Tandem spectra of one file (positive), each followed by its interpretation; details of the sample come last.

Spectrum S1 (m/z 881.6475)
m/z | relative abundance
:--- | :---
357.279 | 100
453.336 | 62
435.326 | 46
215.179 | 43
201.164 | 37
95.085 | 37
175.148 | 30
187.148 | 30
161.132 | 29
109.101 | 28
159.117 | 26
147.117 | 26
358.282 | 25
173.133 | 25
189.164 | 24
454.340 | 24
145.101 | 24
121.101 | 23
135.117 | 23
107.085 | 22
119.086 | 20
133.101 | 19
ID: Fragments with one fitting formula: 173.133 C13H17+, 161.132 C12H17+, 159.117 C12H15+, 147.117 C11H15+, 145.101 C11H13+, 135.117 C10H15+, 133.101 C10H13+, 121.101 C9H13+, 119.086 C9H11+, 109.101 C8H13+, 107.085 C8H11+, 95.085 C7H11+. RT 5.0 min.

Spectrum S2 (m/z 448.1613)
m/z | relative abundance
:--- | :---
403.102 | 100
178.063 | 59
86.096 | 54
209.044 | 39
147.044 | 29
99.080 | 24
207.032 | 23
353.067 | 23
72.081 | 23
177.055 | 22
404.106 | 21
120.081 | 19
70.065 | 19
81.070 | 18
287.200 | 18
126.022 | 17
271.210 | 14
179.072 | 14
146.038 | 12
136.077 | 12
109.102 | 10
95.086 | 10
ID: Mass differences fit C2H7N to 403.102. Fragments with one fitting formula: 120.081 C8H10N+, 109.102 C8H13+, 95.086 C7H11+, 86.096 C5H12N+, 81.070 C6H9+, 72.081 C4H10N+, 70.065 C4H8N+. Possible markers: 120.081 (phenylalanine immonium), 86.096 (leucine or isoleucine immonium), 70.065 (proline immonium). RT 3.1 min.

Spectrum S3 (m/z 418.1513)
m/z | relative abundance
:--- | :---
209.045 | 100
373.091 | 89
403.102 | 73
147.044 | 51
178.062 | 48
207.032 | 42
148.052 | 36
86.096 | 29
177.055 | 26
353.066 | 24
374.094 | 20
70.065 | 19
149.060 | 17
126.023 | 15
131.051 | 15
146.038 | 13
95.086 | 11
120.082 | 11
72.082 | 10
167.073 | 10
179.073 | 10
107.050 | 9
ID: Fragments with one fitting formula: 107.050 C7H7O+, 95.086 C7H11+, 86.096 C5H12N+, 72.082 C4H10N+, 70.065 C4H8N+. Possible markers: 86.096 (leucine or isoleucine immonium), 70.065 (proline immonium). RT 3.1 min.

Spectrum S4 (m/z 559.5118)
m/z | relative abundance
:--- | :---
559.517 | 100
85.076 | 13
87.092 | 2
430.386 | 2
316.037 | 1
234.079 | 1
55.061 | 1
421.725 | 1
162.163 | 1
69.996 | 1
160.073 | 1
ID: Fragments with one fitting formula: 87.092 C4H11N2+, 85.076 C4H9N2+. RT 7.0 min.

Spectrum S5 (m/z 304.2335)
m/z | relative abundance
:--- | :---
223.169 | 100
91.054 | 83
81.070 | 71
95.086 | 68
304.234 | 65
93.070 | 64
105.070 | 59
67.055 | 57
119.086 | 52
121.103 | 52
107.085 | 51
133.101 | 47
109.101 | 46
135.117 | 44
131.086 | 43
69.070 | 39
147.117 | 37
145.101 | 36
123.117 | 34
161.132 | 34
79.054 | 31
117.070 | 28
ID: Fragments with one fitting formula: 95.086 C7H11+, 93.070 C7H9+, 91.054 C7H7+, 81.070 C6H9+, 79.054 C6H7+, 69.070 C5H9+, 67.055 C5H7+. Possible markers: 91.054 (benzyl or tropylium). RT 5.2 min.

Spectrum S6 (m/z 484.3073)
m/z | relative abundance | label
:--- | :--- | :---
184.073 | 100 | C5H15NO4P+
104.107 | 93 | C5H14NO+
484.305 | 19 | C22H47NO8P+ precursor
86.096 | 18 | C5H12N+
466.291 | 10 | C22H45NO7P+
185.077 | 6 | 
105.110 | 5 | 
125.000 | 5 | C2H6O4P+
126.022 | 5 | 
60.081 | 4 | C3H10N+
107.086 | 4 | 
95.086 | 4 | 
465.289 | 3 | 
145.102 | 3 | 
359.158 | 3 | 
467.298 | 3 | 
121.101 | 3 | 
147.117 | 3 | 
109.101 | 3 | 
135.117 | 2 | 
105.070 | 2 | 
133.102 | 2 | 
ID: Tentatively the lipid LPC 14:0;O (C22H46NO8P, [M+H]+). (p = 0.91). RT 3.8 min.

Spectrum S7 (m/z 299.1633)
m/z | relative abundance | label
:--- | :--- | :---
107.049 | 100 | C7H7O+
121.028 | 52 | C7H5O2+
253.195 | 26 | 
159.119 | 18 | 
187.112 | 11 | C13H15O+
108.052 | 8 | 
133.065 | 8 | C9H9O+
211.148 | 7 | C16H19+
133.101 | 7 | C10H13+
145.101 | 6 | C11H13+
254.198 | 6 | 
95.085 | 6 | C7H11+
145.065 | 6 | C10H9O+
69.070 | 5 | C5H9+
117.070 | 5 | C9H9+
81.070 | 5 | C6H9+
122.033 | 5 | 
109.101 | 4 | C8H13+
83.086 | 4 | C6H11+
155.086 | 4 | C12H11+
147.117 | 4 | C11H15+
173.135 | 4 | 
ID: C19H23O3+; most likely C19H22O3 as [M+H]+. No structure assigned. (p = 0.74). RT 4.8 min.
Structure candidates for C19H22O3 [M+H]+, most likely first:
- 1,7-bis(4-hydroxyphenyl)heptan-3-one, O=C(CCCCc1ccc(O)cc1)CCc1ccc(O)cc1: 0.10
- none of these: 0.90

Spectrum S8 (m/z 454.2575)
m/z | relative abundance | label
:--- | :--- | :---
184.073 | 100 | C5H15NO4P+
104.107 | 96 | C5H14NO+
86.096 | 35 | C5H12N+
454.257 | 24 | C20H41NO8P+ precursor
81.070 | 9 | C6H9+
95.085 | 9 | C7H11+
120.081 | 9 | C8H10N+
70.065 | 8 | C4H8N+
107.087 | 8 | C8H11+
109.102 | 6 | 
147.118 | 6 | 
121.103 | 6 | 
133.103 | 6 | 
125.001 | 5 | 
159.118 | 5 | 
93.071 | 5 | C7H9+
119.087 | 5 | 
185.080 | 5 | 
436.255 | 5 | 
60.082 | 5 | C3H10N+
161.135 | 5 | 
197.134 | 5 | C15H17+
ID: C20H41NO8P+; most likely C20H40NO8P as [M+H]+. No structure assigned. (p = 0.90). RT 3.4 min.

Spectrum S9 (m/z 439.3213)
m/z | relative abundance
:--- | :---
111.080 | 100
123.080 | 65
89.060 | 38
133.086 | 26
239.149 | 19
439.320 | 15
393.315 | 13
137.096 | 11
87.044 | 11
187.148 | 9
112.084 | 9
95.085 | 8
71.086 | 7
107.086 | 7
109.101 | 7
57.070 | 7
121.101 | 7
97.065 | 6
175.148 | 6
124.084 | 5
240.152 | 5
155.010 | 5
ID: Mass differences fit CH2O2 to 393.315. Fragments with one fitting formula: 121.101 C9H13+, 109.101 C8H13+, 107.086 C8H11+, 95.085 C7H11+, 89.060 C4H9O2+, 87.044 C4H7O2+, 71.086 C5H11+, 57.070 C4H9+. Possible markers: 89.060 (polyethylene glycol unit). RT 5.6 min.

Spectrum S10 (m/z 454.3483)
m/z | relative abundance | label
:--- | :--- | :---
95.085 | 100 | C7H11+
121.101 | 79 | C9H13+
109.101 | 79 | C8H13+
145.101 | 68 | C11H13+
159.116 | 66 | C12H15+
133.101 | 65 | C10H13+
107.086 | 63 | C8H11+
161.132 | 58 | C12H17+
119.086 | 56 | C9H11+
147.117 | 50 | C11H15+
81.070 | 49 | C6H9+
149.133 | 47 | C11H17+
105.070 | 46 | C8H9+
185.133 | 45 | C14H17+
173.133 | 44 | C13H17+
189.164 | 41 | C14H21+
187.149 | 41 | C14H19+
201.164 | 41 | C15H21+
135.117 | 41 | C10H15+
93.070 | 39 | C7H9+
123.117 | 39 | C9H15+
175.149 | 38 | C13H19+
ID: C26H48NO5+; most likely C26H44O5 as [M+NH4]+. No structure assigned. (p = 0.90). RT 4.0 min.

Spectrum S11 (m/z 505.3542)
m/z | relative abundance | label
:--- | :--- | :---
189.164 | 100 | C14H21+
119.086 | 92 | C9H11+
135.117 | 88 | C10H15+
95.085 | 80 | C7H11+
423.326 | 77 | C29H43O2+
107.086 | 75 | C8H11+
247.169 | 74 | C16H23O2+
121.101 | 72 | C9H13+
441.337 | 71 | C29H45O3+
175.148 | 69 | C13H19+
201.164 | 68 | C15H21+
161.132 | 65 | C12H17+
109.101 | 64 | C8H13+
147.117 | 60 | C11H15+
133.101 | 60 | C10H13+
187.148 | 59 | C14H19+
81.070 | 54 | C6H9+
203.180 | 50 | C15H23+
126.022 | 48 | 
173.132 | 47 | C13H17+
149.132 | 45 | C11H17+
163.148 | 41 | C12H19+
ID: The ion is C30H49O6+. A better scan would help confirm this. (p = 0.92). RT 5.0 min.

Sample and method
Species: Mus musculus
Mass spectrometer: Q-Exactive
Preparation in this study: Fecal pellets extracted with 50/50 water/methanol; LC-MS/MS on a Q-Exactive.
This injection: genotype: LDLR knockout; dose: 4 weeks; latitude and longitude as deposited: 32.84 N, 117.26 W; material: feces; treatment: room air control; time: collection 4; setting: On counter; medium: high-fat diet; cage: 11; extract: 50/50 water/methanol
Dataset: Mouse Fecal Metabolites
